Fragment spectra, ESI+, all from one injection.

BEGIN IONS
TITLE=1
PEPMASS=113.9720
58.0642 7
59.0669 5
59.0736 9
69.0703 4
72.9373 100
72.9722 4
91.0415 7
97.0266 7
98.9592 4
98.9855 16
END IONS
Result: Likely inorganic or metal-containing ion. Eluted at 0.3 min.

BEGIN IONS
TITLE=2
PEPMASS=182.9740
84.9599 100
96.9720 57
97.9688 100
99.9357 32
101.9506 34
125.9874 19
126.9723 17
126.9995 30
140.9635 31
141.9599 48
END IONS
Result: Likely inorganic or metal-containing ion. Eluted at 0.4 min.

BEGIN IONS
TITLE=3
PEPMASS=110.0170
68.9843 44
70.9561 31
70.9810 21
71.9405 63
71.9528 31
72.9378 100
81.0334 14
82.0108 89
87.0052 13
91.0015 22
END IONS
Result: Likely inorganic or metal-containing ion. This scan alone may not settle the call. Eluted at 0.4 min.

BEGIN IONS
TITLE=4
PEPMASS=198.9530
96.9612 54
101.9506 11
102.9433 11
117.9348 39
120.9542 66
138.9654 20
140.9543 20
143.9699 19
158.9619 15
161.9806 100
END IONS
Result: Likely inorganic or metal-containing ion. Eluted at 0.4 min.

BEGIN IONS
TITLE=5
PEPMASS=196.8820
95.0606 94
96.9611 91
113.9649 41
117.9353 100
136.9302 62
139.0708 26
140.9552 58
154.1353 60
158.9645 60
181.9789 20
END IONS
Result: Likely inorganic or metal-containing ion. Eluted at 0.4 min.

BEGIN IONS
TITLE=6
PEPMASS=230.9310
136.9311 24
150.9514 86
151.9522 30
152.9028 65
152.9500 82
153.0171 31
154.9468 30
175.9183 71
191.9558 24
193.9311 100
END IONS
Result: Likely inorganic or metal-containing ion. Eluted at 0.6 min.

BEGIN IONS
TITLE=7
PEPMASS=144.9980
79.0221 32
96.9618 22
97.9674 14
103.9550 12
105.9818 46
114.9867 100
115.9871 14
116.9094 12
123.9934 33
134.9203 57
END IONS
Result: Likely inorganic or metal-containing ion. Eluted at 0.7 min.

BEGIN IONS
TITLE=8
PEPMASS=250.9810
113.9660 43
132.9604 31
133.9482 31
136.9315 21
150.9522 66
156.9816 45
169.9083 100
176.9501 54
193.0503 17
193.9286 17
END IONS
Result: Likely inorganic or metal-containing ion. Eluted at 0.8 min.

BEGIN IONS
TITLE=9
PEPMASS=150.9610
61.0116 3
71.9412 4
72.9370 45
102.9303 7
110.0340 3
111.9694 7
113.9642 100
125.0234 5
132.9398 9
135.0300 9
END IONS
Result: Likely inorganic or metal-containing ion. Eluted at 0.8 min.

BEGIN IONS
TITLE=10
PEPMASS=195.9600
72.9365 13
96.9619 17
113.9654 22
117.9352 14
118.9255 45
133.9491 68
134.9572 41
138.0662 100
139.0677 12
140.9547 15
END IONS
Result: Likely inorganic or metal-containing ion. Eluted at 1.0 min.

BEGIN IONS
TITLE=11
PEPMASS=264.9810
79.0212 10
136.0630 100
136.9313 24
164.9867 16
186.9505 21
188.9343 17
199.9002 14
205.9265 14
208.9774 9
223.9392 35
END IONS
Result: Likely inorganic or metal-containing ion. Eluted at 1.1 min.

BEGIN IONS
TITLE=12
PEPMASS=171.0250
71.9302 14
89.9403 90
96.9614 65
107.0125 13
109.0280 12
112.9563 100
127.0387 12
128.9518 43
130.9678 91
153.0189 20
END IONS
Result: Likely inorganic or metal-containing ion. Eluted at 1.2 min.

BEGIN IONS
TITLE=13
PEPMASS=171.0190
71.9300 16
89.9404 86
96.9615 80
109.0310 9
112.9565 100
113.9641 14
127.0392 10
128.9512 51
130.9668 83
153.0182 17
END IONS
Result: Likely inorganic or metal-containing ion. Eluted at 1.2 min.

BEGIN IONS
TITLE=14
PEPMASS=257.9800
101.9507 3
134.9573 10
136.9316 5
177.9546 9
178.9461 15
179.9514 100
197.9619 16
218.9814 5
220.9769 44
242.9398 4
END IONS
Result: Likely inorganic or metal-containing ion. Eluted at 1.3 min.

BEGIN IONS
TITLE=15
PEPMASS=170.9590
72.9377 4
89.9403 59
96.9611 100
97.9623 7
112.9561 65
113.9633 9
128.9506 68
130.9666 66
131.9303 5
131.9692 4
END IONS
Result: Likely inorganic or metal-containing ion. Eluted at 1.3 min.

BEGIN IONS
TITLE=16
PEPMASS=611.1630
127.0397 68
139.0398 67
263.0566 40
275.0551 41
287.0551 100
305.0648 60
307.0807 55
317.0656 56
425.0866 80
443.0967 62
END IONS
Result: Best ion formula, uncertain: C27H31O16+. This scan alone may not settle the call. Eluted at 1.4 min.
Assigned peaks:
443.0967 C22H19O10+
317.0656 C16H13O7+
307.0807 C15H15O7+
305.0648 C15H13O7+
287.0551 C15H11O6+
275.0551 C14H11O6+
263.0566 C13H11O6+
139.0398 C7H7O3+
127.0397 C6H7O3+

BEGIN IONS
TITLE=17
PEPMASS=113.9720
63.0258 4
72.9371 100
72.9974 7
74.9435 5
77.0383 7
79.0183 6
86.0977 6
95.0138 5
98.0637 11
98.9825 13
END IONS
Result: Likely inorganic or metal-containing ion. Eluted at 1.5 min.

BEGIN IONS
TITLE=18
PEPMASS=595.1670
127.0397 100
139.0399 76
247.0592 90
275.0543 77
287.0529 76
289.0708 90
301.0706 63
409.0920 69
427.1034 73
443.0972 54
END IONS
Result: Best ion formula, uncertain: C27H31O15+. This scan alone may not settle the call. Eluted at 1.7 min.
Assigned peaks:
443.0972 C22H19O10+
427.1034 C22H19O9+
301.0706 C16H13O6+
289.0708 C15H13O6+
287.0529 C15H11O6+
275.0543 C14H11O6+
247.0592 C13H11O5+
139.0399 C7H7O3+
127.0397 C6H7O3+

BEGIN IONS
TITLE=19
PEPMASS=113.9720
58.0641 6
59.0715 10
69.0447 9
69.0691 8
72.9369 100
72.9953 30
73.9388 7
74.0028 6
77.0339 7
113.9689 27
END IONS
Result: Likely inorganic or metal-containing ion. This scan alone may not settle the call. Eluted at 1.8 min.

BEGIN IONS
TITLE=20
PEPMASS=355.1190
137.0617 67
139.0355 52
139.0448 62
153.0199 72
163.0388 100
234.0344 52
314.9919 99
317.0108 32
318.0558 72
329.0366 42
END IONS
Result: Best ion formula, uncertain: C20H19O6+. This scan alone may not settle the call. Some main peaks are unassigned, so the spectrum may be mixed. Eluted at 2.1 min.

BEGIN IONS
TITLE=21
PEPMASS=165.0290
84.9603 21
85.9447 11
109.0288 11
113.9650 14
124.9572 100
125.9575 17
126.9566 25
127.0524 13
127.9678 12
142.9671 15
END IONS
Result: Likely inorganic or metal-containing ion. This scan alone may not settle the call. Eluted at 2.9 min.

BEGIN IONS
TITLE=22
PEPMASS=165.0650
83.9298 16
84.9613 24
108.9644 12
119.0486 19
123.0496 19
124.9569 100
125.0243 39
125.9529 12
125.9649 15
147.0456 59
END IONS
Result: Likely inorganic or metal-containing ion. This scan alone may not settle the call. Eluted at 2.9 min.

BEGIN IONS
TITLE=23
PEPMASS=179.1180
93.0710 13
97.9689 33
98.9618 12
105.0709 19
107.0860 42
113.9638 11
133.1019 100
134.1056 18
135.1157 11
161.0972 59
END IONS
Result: The ion is C10H15N2O+. Eluted at 3.3 min.

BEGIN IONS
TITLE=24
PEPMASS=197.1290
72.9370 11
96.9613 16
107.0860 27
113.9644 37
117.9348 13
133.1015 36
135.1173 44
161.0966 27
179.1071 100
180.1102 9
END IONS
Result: Best ion formula, uncertain: C10H17N2O2+. Eluted at 3.3 min.

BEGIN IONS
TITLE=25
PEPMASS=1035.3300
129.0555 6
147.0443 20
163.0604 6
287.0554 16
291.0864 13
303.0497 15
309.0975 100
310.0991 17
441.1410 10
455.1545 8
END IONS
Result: Best ion formula, uncertain: C48H59O25+. Eluted at 3.6 min.
Assigned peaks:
455.1545 C21H27O11+
309.0975 C15H17O7+
303.0497 C15H11O7+
291.0864 C15H15O6+
287.0554 C15H11O6+
163.0604 C6H11O5+
147.0443 C9H7O2+
129.0555 C6H9O3+

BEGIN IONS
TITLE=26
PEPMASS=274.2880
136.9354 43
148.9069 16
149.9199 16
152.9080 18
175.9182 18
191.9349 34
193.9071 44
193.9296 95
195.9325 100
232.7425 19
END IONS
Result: Likely inorganic or metal-containing ion. Eluted at 5.4 min.

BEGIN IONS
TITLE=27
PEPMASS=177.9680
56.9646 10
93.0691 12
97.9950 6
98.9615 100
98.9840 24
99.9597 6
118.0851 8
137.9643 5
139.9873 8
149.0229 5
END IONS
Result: Likely inorganic or metal-containing ion. Eluted at 6.2 min.

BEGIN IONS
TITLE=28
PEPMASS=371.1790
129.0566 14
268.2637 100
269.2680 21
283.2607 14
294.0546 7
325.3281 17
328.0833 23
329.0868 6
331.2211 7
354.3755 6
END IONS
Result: Likely siloxane background ion. This scan alone may not settle the call. Eluted at 8.5 min.

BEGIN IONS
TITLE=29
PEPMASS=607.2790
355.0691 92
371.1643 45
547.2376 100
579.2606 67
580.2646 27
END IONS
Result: Likely siloxane background ion. This scan alone may not settle the call. Eluted at 9.0 min.

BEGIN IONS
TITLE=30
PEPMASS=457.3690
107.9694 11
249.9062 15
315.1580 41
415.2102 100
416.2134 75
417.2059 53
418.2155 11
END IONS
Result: Best ion formula, uncertain: C30H49O3+. This scan alone may not settle the call. Eluted at 9.8 min.

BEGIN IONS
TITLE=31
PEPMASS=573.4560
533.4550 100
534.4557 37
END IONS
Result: Likely siloxane background ion. This scan alone may not settle the call. Eluted at 10.7 min.

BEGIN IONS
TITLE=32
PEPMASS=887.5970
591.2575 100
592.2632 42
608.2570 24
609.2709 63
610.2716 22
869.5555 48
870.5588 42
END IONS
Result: Likely siloxane background ion. This scan alone may not settle the call. Eluted at 10.9 min.

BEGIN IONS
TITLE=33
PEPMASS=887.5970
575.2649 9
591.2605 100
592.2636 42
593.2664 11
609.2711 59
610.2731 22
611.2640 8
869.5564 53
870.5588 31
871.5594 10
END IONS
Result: Likely siloxane background ion. This scan alone may not settle the call. Eluted at 11.4 min.

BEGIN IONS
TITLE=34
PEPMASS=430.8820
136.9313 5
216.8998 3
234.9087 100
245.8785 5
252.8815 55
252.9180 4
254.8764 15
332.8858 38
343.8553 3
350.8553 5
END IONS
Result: Likely inorganic or metal-containing ion. Eluted at 11.6 min.

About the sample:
Species: Camellia sinensis
Material: green tea
Project: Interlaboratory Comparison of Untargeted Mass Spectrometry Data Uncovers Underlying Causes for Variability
Keywords: natural products, green tea, comparison
